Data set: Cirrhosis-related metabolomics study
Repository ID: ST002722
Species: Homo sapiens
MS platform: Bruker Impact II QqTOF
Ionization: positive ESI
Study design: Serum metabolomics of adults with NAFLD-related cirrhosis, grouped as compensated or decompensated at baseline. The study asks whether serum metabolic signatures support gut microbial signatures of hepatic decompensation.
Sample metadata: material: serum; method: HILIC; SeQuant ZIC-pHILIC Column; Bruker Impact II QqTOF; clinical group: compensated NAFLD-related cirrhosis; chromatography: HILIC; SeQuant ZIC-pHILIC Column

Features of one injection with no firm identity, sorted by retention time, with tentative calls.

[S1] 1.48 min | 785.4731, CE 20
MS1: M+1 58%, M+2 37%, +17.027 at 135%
155.009:0.228[C3H8O5P+] 239.237:0.086[C16H31O+] 393.241:1.000 394.245:0.299 785.472:0.170[C38H75O12P2+ precursor]
Assignment: Ion formula probably C38H75O12P2+. Another ion of the same compound would help confirm this. (p = 0.81)

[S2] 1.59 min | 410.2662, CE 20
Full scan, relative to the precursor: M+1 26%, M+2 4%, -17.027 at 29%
71.086:0.155[C5H11+] 83.085:0.077[C6H11+] 85.101:0.091[C6H13+] 95.086:0.132[C7H11+] 98.984:0.105[H4O4P+] 109.101:0.089[C8H13+] 155.009:1.000[C3H8O5P+] 239.236:0.164[C16H31O+ (loss of C3H10NO5P)] 393.240:0.889[C19H38O6P+ (loss of NH3)] 394.244:0.189
Assignment: Tentatively CPA(16:0/0:0), CCCCCCCCCCCCCCCC(=O)OCC1COP(=O)(O)O1 or a related isomer (C19H37O6P, [M+NH4]+). Class: Glycerophospholipids. (p = 0.68).
Possible structures for C19H37O6P [M+NH4]+ (probability): CPA(16:0/0:0), CCCCCCCCCCCCCCCC(=O)OCC1COP(=O)(O)O1 0.68; none of these 0.32

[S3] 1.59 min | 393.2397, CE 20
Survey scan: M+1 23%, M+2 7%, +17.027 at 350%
69.070:0.106[C5H9+] 85.102:0.173[C6H13+] 95.086:0.146[C7H11+] 98.984:0.219[H4O4P+] 155.009:1.000[C3H8O5P+] 379.264:0.260 393.241:0.149[C19H38O6P+ precursor]
Assignment: The ion is C19H38O6P+. Class: Glycerophospholipids. (p = 0.99)

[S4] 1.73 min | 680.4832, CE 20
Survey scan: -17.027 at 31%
551.326:0.043[C34H48O4P+ (loss of C8H19N)] 607.392:0.170[C38H56O4P+ (loss of C4H11N)] 608.396:0.085 663.455:1.000[C42H64O4P+ (loss of NH3)] 664.457:0.496 665.463:0.115 680.483:0.033[C42H67NO4P+ precursor]
Assignment: Tentatively Tris(2,4-di-tert-butylphenyl)phosphate, CC(C)(C)c1ccc(OP(=O)(Oc2ccc(C(C)(C)C)cc2C(C)(C)C)Oc2ccc(C(C)(C)C)cc2C(C)(C)C)c(C(C)(C)C)c1 or a related isomer (C42H63O4P, [M+NH4]+). (p = 0.67).
Possible structures for C42H63O4P [M+NH4]+ (probability): Tris(2,4-di-tert-butylphenyl)phosphate, CC(C)(C)c1ccc(OP(=O)(Oc2ccc(C(C)(C)C)cc2C(C)(C)C)Oc2ccc(C(C)(C)C)cc2C(C)(C)C)c(C(C)(C)C)c1 0.33; none of these 0.67

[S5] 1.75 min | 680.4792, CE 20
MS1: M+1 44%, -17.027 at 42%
551.328:0.034 607.391:0.183[C38H56O4P+ (loss of C4H11N)] 608.396:0.083 609.398:0.021 663.455:1.000[C42H64O4P+ (loss of NH3)] 664.458:0.488 665.463:0.100
Assignment: Tentatively Tris(2,4-di-tert-butylphenyl)phosphate, CC(C)(C)c1ccc(OP(=O)(Oc2ccc(C(C)(C)C)cc2C(C)(C)C)Oc2ccc(C(C)(C)C)cc2C(C)(C)C)c(C(C)(C)C)c1 or a related isomer (C42H63O4P, [M+NH4]+). (p = 0.67).
Possible structures for C42H63O4P [M+NH4]+ (probability): Tris(2,4-di-tert-butylphenyl)phosphate, CC(C)(C)c1ccc(OP(=O)(Oc2ccc(C(C)(C)C)cc2C(C)(C)C)Oc2ccc(C(C)(C)C)cc2C(C)(C)C)c(C(C)(C)C)c1 0.33; none of these 0.67

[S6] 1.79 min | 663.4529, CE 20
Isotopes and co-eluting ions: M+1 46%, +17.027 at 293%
495.266:0.026[C30H40O4P+ (loss of C12H24)] 551.330:0.108[C34H48O4P+ (loss of C8H16)] 552.333:0.051 607.390:0.248[C38H56O4P+ (loss of C4H8)] 608.395:0.128 609.403:0.029[C38H58O4P+ (loss of C4H6)] 660.473:0.020 660.973:0.026 661.476:0.023 663.454:1.000[C42H64O4P+ precursor]
Assignment: [M+H]+ of C42H63O4P, probably Tris(2,4-di-tert-butylphenyl)phosphate, CC(C)(C)c1ccc(OP(=O)(Oc2ccc(C(C)(C)C)cc2C(C)(C)C)Oc2ccc(C(C)(C)C)cc2C(C)(C)C)c(C(C)(C)C)c1. Class: Organic phosphoric acids and derivatives. (p = 0.87).
Possible structures for C42H63O4P [M+H]+ (probability): Tris(2,4-di-tert-butylphenyl)phosphate, CC(C)(C)c1ccc(OP(=O)(Oc2ccc(C(C)(C)C)cc2C(C)(C)C)Oc2ccc(C(C)(C)C)cc2C(C)(C)C)c(C(C)(C)C)c1 0.87; none of these 0.13

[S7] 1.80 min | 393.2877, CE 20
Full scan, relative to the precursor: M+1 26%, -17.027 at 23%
71.085:0.025 149.023:0.068[C8H5O3+] 155.007:0.020 376.260:1.000[C21H34N3O3+ (loss of NH3)] 377.264:0.219 378.266:0.037 393.289:0.021[C21H37N4O3+ precursor]
Assignment: Ion formula probably C21H37N4O3+. (p = 0.64).
Possible structures for C21H33N3O3 [M+NH4]+ (probability): CC(C)(C)C(=O)Nc1cc(NC(=O)C(C)(C)C)cc(NC(=O)C(C)(C)C)c1 0.25; none of these 0.75

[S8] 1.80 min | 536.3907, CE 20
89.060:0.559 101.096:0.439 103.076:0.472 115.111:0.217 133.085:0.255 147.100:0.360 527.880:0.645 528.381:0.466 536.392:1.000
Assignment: Likely multiply charged ion. Another ion of the same compound would help confirm this. (p = 0.90)

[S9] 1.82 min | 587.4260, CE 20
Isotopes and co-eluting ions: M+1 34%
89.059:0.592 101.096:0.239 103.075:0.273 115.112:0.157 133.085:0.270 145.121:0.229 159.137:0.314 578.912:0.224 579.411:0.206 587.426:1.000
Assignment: Likely multiply charged ion. Another ion of the same compound would help confirm this. (p = 0.90)

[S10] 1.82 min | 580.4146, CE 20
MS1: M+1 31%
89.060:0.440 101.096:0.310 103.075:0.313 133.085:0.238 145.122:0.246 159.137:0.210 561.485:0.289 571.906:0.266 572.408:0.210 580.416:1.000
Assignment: Likely multiply charged ion. Another ion of the same compound would help confirm this. (p = 0.90)

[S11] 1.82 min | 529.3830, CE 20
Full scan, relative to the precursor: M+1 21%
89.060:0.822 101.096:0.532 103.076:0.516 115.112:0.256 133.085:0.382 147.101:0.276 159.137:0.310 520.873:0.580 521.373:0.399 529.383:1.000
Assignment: Likely multiply charged ion. Another ion of the same compound would help confirm this. (p = 0.90)

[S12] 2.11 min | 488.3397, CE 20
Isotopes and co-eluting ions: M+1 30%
89.060:1.000[C4H9O2+] 103.075:0.418[C5H11O2+] 133.085:0.571[C6H13O3+] 147.101:0.346[C7H15O3+] 177.111:0.118[C8H17O4+] 191.126:0.134[C9H19O4+] 471.318:0.416[C22H47O10+ (loss of NH3)] 472.321:0.144 486.363:0.154 488.343:0.723[C22H50NO10+ precursor]
Assignment: C22H50NO10+; most likely C22H46O10 as [M+NH4]+. No structure assigned. Class: Organooxygen compounds. (p = 0.89)

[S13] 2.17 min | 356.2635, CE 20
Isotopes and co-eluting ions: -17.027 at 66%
85.064:0.070[C5H9O+] 89.060:0.833[C4H9O2+] 101.060:0.220[C5H9O2+] 103.075:0.909[C5H11O2+] 117.090:0.167[C6H13O2+] 147.100:0.518[C7H15O3+] 161.116:0.215[C8H17O3+ (loss of C8H21NO4)] 205.143:0.190 339.238:1.000[C16H35O7+ (loss of NH3)] 340.242:0.184
Assignment: C16H38NO7+; most likely C16H34O7 as [M+NH4]+. No structure assigned. Class: Organooxygen compounds. This scan alone may not settle the call. (p = 0.91).
Possible structures for C16H34O7 [M+NH4]+ (probability): OCCCOCCCOCCCOCCCOCCOCCO (in silico) 0.07; CC(O)COC(C)COC(C)COC(C)COCCOCCO 0.04; none of these 0.89

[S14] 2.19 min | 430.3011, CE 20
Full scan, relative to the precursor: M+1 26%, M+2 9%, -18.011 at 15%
89.060:1.000[C4H9O2+] 103.076:0.304[C5H11O2+] 133.085:0.545[C6H13O3+] 147.101:0.160[C7H15O3+] 229.143:0.800[C12H21O4+] 257.175:0.224 399.239:0.638 413.275:0.622[C19H41O9+ (loss of NH3)] 414.278:0.116 430.303:0.414[C19H44NO9+ precursor]
Assignment: C19H44NO9+; most likely C19H40O9 as [M+NH4]+. No structure assigned. Class: Organooxygen compounds. (p = 0.89)

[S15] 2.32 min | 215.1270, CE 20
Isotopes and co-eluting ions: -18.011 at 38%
67.054:0.409[C5H7+ (loss of C6H12O4)] 81.070:0.381[C6H9+ (loss of C5H10O4)] 95.085:1.000[C7H11+ (loss of C4H8O4)] 109.101:0.263[C8H13+ (loss of C3H6O4)]
Assignment: C11H19O4+; most likely C11H18O4 as [M+H]+. No structure assigned. This scan alone may not settle the call. (p = 0.88)

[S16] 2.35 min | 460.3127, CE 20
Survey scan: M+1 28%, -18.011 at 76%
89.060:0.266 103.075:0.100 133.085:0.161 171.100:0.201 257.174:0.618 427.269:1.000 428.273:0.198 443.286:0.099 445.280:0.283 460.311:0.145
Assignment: Ion formula probably C20H46NO10+. Some main peaks are unassigned, so the spectrum may be mixed.

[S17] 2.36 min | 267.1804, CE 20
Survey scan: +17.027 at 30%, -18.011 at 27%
89.060:1.000[C4H9O2+ (loss of C8H18O4)] 98.984:0.704 101.059:0.628[C5H9O2+ (loss of C7H18O4)] 103.075:0.341[C5H11O2+ (loss of C7H16O4)] 117.091:0.995[C6H13O2+ (loss of C6H14O4)] 133.085:0.368[C6H13O3+ (loss of C6H14O3)] 251.184:0.530
Assignment: C12H27O6+; most likely C12H26O6 as [M+H]+. No structure assigned. (p = 0.76)

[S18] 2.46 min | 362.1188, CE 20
73.028:0.155[C3H5O2+] 105.001:0.141[C3H5O2S+] 120.080:0.139[C8H10N+] 149.070:0.247[C8H9N2O+ (piece *c1nc2ccc(OC)cc2[nH]1)] 150.090:0.380[C9H12NO+ (piece *Cc1ncc(C)c(OC)c1C)] 151.097:0.159 168.100:0.218[C9H14NO2+ (loss of C8H6N2O2S)] 189.112:0.132 298.156:0.143[C17H20N3O2+ (loss of O2S)] 362.117:1.000[C17H20N3O4S+ precursor]
Assignment: [M+H]+ of C17H19N3O4S, probably Omeprazole sulfone, COc1ccc2nc(S(=O)(=O)Cc3ncc(C)c(OC)c3C)[nH]c2c1. Class: Benzimidazoles. (p = 0.87).
Possible structures for C17H19N3O4S [M+H]+ (probability): Omeprazole sulfone, COc1ccc2nc(S(=O)(=O)Cc3ncc(C)c(OC)c3C)[nH]c2c1 0.87; none of these 0.13

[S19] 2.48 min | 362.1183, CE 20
73.029:0.097[C3H5O2+] 120.081:0.117[C8H10N+] 149.070:0.254[C8H9N2O+ (piece *c1nc2ccc(OC)cc2[nH]1)] 150.090:0.445[C9H12NO+ (piece *Cc1ncc(C)c(OC)c1C)] 151.097:0.159 168.101:0.218[C9H14NO2+ (loss of C8H6N2O2S)] 171.100:0.092[C9H15O3+ (loss of C8H5N3OS)] 195.021:0.100 298.155:0.169[C17H20N3O2+ (loss of O2S)] 362.117:1.000[C17H20N3O4S+ precursor]
Assignment: [M+H]+ of C17H19N3O4S, probably Omeprazole sulfone, COc1ccc2nc(S(=O)(=O)Cc3ncc(C)c(OC)c3C)[nH]c2c1. Class: Benzimidazoles. (p = 0.90).
Possible structures for C17H19N3O4S [M+H]+ (probability): Omeprazole sulfone, COc1ccc2nc(S(=O)(=O)Cc3ncc(C)c(OC)c3C)[nH]c2c1 0.90; none of these 0.10

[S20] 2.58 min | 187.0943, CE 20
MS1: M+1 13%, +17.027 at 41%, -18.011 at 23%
67.054:0.475[C5H7+ (loss of C4H8O4)] 95.085:0.917[C7H11+ (loss of C2H4O4)] 109.102:0.506[C8H13+ (loss of CH2O4)] 123.081:1.000[C8H11O+ (loss of CH2O2 + H2O)]
Assignment: C9H15O4+; most likely C9H14O4 as [M+H]+. No structure assigned. This scan alone may not settle the call. (p = 0.87)

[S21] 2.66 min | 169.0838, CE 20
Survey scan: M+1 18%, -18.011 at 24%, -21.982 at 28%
69.044:0.382 79.054:0.373[C6H7+ (loss of C3H6O3)] 81.070:0.467[C6H9+ (loss of C3H4O3)] 88.040:1.000 95.085:0.459[C7H11+ (loss of C2H2O3)] 109.101:0.434
Assignment: The ion is C9H13O3+. This scan alone may not settle the call. (p = 0.97).
Possible structures for C9H12O3 [M+H]+ (probability): methylhexahydrophthalic anhydride, CC12CCCCC1C(=O)OC2=O 0.10; 5-methyl-3a,4,5,6,7,7a-hexahydro-2-benzofuran-1,3-dione, CC1CCC2C(=O)OC(=O)C2C1 0.04; none of these 0.86

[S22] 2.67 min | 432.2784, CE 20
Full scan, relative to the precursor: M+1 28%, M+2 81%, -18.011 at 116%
89.060:1.000[C4H9O2+ (piece *CCOCCO)] 103.039:0.492[C4H7O3+] 119.085:0.344[C9H11+] 133.085:0.595[C6H13O3+ (piece *CCOCCOCCO)] 229.143:0.947[C12H21O4+] 257.174:0.367 399.238:0.565 413.240:0.252 415.255:0.657[C18H39O10+ (loss of NH3)] 432.282:0.474[C18H42NO10+ precursor]
Assignment: [M+NH4]+ of C18H38O10, probably Nonaethylene glycol, OCCOCCOCCOCCOCCOCCOCCOCCOCCO. This scan alone may not settle the call. (p = 0.72).
Possible structures for C18H38O10 [M+NH4]+ (probability): Nonaethylene glycol, OCCOCCOCCOCCOCCOCCOCCOCCOCCO 0.72; none of these 0.28

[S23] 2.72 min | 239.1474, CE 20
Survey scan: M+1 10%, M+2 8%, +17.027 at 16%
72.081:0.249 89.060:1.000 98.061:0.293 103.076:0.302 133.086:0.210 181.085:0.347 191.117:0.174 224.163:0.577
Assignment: Ion formula probably C10H23O6+. This scan alone may not settle the call. Some main peaks are unassigned, so the spectrum may be mixed.

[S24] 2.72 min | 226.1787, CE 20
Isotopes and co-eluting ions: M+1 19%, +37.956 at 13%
67.054:0.166[C5H7+ (loss of C8H17NO2)] 69.070:0.153[C5H9+ (loss of C8H15NO2)] 79.053:0.116[C6H7+ (loss of C7H17NO2)] 81.070:0.141[C6H9+ (loss of C7H15NO2)] 83.085:0.115[C6H11+ (loss of C7H13NO2)] 89.060:1.000 95.086:0.247[C7H11+ (loss of C6H13NO2)] 103.075:0.231[C5H11O2+ (loss of C8H13N)] 133.085:0.809 209.139:0.250
Assignment: Ion formula probably C13H24NO2+. (p = 0.69)

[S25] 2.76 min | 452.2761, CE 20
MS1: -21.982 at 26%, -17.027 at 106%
95.086:0.193[C7H11+] 98.984:0.169[H4O4P+] 155.009:0.577[C3H8O5P+] 173.020:0.215[C3H10O6P+] 263.236:0.379[C18H31O+ (loss of C3H12NO6P)] 337.273:1.000 338.279:0.325 339.289:0.532 417.240:0.469[C21H38O6P+ (loss of H2O + NH3)] 419.257:0.324
Assignment: Ion formula probably C21H43NO7P+. Class: Glycerophospholipids. (p = 0.73)

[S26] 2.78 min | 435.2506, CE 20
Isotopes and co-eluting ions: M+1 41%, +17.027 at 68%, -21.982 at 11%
155.010:0.428[C3H8O5P+] 229.142:1.000[C12H21O4+] 257.173:0.500[C14H25O4+ (loss of C7H15O3P)] 337.274:0.414[C21H37O3+ (loss of H3PO4)] 339.287:0.169[C21H39O3+ (loss of HO4P)] 383.206:0.254 399.239:0.620 400.239:0.175 401.217:0.473 417.244:0.219[C21H38O6P+ (loss of H2O)]
Assignment: Ion formula probably C21H40O7P+. Another ion of the same compound would help confirm this. (p = 0.72)

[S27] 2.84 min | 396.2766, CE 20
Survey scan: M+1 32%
85.028:0.674[C4H5O2+] 93.070:0.495[C7H9+] 95.086:0.479[C7H11+] 103.039:0.485[C4H7O3+] 117.070:0.546[C9H9+] 119.085:0.565[C9H11+] 133.100:0.478[C10H13+] 143.085:0.467[C11H11+] 325.213:0.591[C22H29O2+ (loss of H9NO3)] 377.264:1.000
Assignment: C22H38NO5+; most likely C22H34O5 as [M+NH4]+. No structure assigned. This scan alone may not settle the call. (p = 0.74)

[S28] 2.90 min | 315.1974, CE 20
71.086:0.207[C5H11+] 91.054:0.223[C7H7+] 99.080:0.181[C6H11O+] 117.069:0.155[C9H9+ (loss of C11H18O3)] 151.110:0.168[C10H15O+ (loss of C10H12O2)] 201.053:0.408[C12H9O3+ (loss of C8H18)] 269.129:0.429 315.195:1.000[C20H27O3+ precursor]
Assignment: The ion is C20H27O3+. Possibly formed in the source. (p = 0.97) The spectrum may be mixed.

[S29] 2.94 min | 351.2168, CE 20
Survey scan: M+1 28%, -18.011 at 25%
81.070:0.460[C6H9+] 87.044:0.617[C4H7O2+] 107.050:0.650[C7H7O+] 109.065:0.871[C7H9O+] 115.039:0.682[C5H7O3+] 121.065:0.687[C8H9O+] 151.110:0.485[C10H15O+] 203.141:0.456[C14H19O+ (loss of C6H12O4)] 333.207:0.492[C20H29O4+ (loss of H2O)] 351.219:1.000[C20H31O5+ precursor]
Assignment: C20H31O5+; most likely C20H30O5 as [M+H]+. No structure assigned. (p = 0.79)

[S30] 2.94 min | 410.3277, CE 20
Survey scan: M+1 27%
81.070:0.117[C6H9+] 95.086:0.119[C7H11+] 141.053:0.273[C7H9O3+] 155.010:0.118 313.274:0.139[C19H37O3+ (loss of C5H7NO)] 357.278:1.000[C24H37O2+ (loss of 2 H2O + NH3)] 358.282:0.179 359.217:0.115 375.288:0.120[C24H39O3+ (loss of H2O + NH3)] 393.238:0.124
Assignment: Tentatively Deoxycholic acid, CC(CCC(=O)O)C1CCC2C3CCC4CC(O)CCC4(C)C3CC(O)C12C or a related isomer (C24H40O4, [M+NH4]+). Class: Steroids and steroid derivatives. (p = 0.62).
Possible structures for C24H40O4 [M+NH4]+ (probability): Isodeoxycholic acid, CC(CCC(=O)O)C1CCC2C3C(O)CC4CCCCC4(C)C3CC(O)C12C 0.05; Deoxycholic acid, CC(CCC(=O)O)C1CCC2C3CCC4CC(O)CCC4(C)C3CC(O)C12C 0.05; ChenoDeoxyCholic acid, CC(CCC(=O)O)C1CCC2C3C(O)CC4CC(O)CCC4(C)C3CCC12C 0.04; Hyodeoxycholic acid, CC(CCC(=O)O)C1CCC2C3CC(O)C4CC(O)CCC4(C)C3CCC12C 0.03; CCC1C(O)C2C3CCC(C(C)CCC(=O)O)C3CCC2C2CCC(O)CC12 0.03; none of these 0.80

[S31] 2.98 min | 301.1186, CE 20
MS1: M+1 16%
89.060:1.000 113.059:0.294[C6H9O2+ (loss of C10H8N2O2)] 133.085:0.489 255.113:0.448[C15H15N2O2+ (loss of CH2O2)] 283.176:0.533
Assignment: The ion is C16H17N2O4+. This scan alone may not settle the call. (p = 0.97)

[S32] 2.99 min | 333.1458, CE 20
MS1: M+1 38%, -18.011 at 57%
87.044:0.185[C4H7O2+] 93.070:0.173[C7H9+] 203.143:0.370[C14H19O+ (loss of C3H2N2O4)] 219.102:0.146[C13H15O3+ (loss of C4H6N2O2)] 241.095:0.344[C14H13N2O2+ (loss of C3H8O3)] 255.112:0.447[C15H15N2O2+ (loss of C2H6O3)] 283.107:0.572[C16H15N2O3+ (loss of CH6O2)] 301.118:1.000[C16H17N2O4+ (loss of CH4O)] 302.119:0.182 333.146:0.174[C17H21N2O5+ precursor]
Assignment: C17H21N2O5+; most likely C17H20N2O5 as [M+H]+. No structure assigned. (p = 0.86)

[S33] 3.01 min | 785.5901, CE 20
89.060:0.879 103.075:0.655[C5H11O2+] 133.085:0.452 147.101:0.482[C7H15O3+] 177.110:0.250 205.143:0.267[C10H21O4+] 357.278:1.000[C24H37O2+] 358.282:0.322 393.240:0.270[C26H33O3+] 785.593:0.395[C48H81O8+ precursor]
Assignment: Ion formula probably C48H81O8+. This scan alone may not settle the call. (p = 0.87) The spectrum may be mixed.

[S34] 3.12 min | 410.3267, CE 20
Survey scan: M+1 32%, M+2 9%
155.009:0.162 313.275:0.106[C19H37O3+ (loss of C5H7NO)] 357.279:1.000[C24H37O2+ (loss of 2 H2O + NH3)] 358.283:0.307 359.291:0.070 375.290:0.081[C24H39O3+ (loss of H2O + NH3)] 393.240:0.083 410.328:0.107[C24H44NO4+ precursor]
Assignment: [M+NH4]+ of C24H40O4; probably ChenoDeoxyCholic acid, CC(CCC(=O)O)C1CCC2C3C(O)CC4CC(O)CCC4(C)C3CCC12C or a near isomer. Class: Steroids and steroid derivatives. (p = 0.75).
Possible structures for C24H40O4 [M+NH4]+ (probability): Deoxycholic acid, CC(CCC(=O)O)C1CCC2C3CCC4CC(O)CCC4(C)C3CC(O)C12C 0.20; Hyodeoxycholic acid, CC(CCC(=O)O)C1CCC2C3CC(O)C4CC(O)CCC4(C)C3CCC12C 0.12; ChenoDeoxyCholic acid, CC(CCC(=O)O)C1CCC2C3C(O)CC4CC(O)CCC4(C)C3CCC12C 0.08; 11beta,12beta-Dihydroxy-5beta-cholan-24-oic Acid, CC(CCC(=O)O)C1CCC2C3CCC4CCCCC4(C)C3C(O)C(O)C12C 0.07; CC(CCC(=O)O)C1CCC2C3CCC4CC(O)CCC4(C)C3C(O)CC12C 0.06; none of these 0.47
